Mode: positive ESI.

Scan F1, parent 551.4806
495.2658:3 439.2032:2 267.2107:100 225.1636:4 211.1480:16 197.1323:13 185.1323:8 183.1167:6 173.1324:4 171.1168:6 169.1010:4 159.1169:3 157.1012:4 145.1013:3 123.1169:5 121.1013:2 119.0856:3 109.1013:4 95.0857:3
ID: Tentative composition C38H63O2+. (p = 0.55). RT 3659 s.
Possible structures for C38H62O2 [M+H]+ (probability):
CCCCCCCCCCCCCCCCCC(=O)OCC=C(C)C=CC=C(C)C=CC1=C(C)C=CCC1(C)C (in silico) 0.18
none of these 0.82

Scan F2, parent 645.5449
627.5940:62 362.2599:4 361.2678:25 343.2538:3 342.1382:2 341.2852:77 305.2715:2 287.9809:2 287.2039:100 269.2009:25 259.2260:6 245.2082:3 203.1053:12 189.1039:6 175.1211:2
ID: Tentative composition C41H73O5+. This scan alone may not settle the call. RT 3629 s.

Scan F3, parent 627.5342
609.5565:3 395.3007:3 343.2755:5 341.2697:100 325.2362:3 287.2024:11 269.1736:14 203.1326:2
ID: Tentative composition C41H71O4+. RT 3636 s.

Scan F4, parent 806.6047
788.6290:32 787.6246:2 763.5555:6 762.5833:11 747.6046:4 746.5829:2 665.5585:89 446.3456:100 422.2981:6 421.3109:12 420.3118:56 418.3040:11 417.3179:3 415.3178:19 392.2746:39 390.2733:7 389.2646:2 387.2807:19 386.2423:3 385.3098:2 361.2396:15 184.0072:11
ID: Tentative composition C47H85NO7P+. RT 3639 s.

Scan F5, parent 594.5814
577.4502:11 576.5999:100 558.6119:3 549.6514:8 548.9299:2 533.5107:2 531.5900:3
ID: Tentative composition C38H76NO3+. This scan alone may not settle the call. Some main peaks are unassigned, so the spectrum may be mixed. RT 3637 s.

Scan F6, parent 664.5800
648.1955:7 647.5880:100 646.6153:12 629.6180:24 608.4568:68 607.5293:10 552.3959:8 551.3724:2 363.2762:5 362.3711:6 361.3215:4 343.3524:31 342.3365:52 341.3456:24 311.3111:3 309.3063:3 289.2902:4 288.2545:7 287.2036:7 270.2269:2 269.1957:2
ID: Tentative composition C41H76NO5+. What was isolated is the M+2 isotope of that ion. RT 3633 s.

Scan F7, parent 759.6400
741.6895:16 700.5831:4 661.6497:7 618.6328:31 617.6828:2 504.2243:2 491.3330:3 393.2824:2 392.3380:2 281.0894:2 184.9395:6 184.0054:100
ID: Tentative composition C43H88N2O6P+. This scan alone may not settle the call. RT 3668 s.

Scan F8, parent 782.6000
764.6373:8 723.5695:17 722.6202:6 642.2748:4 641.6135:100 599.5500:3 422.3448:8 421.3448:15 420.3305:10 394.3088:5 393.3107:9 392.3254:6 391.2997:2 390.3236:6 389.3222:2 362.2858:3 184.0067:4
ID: Tentative composition C45H85NO7P+. This scan alone may not settle the call. (p = 0.63). RT 3634 s.

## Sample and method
Sample origin: Mus musculus
Mass spectrometer: LTQ Orbitrap Velos
Run details: time: 1 days; material: lung; method: lipidomics LC-MS/MS positive mode, LTQ Orbitrap Velos
Dataset: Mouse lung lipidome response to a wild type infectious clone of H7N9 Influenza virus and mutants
Tags: omics, lipidomics, H7N9
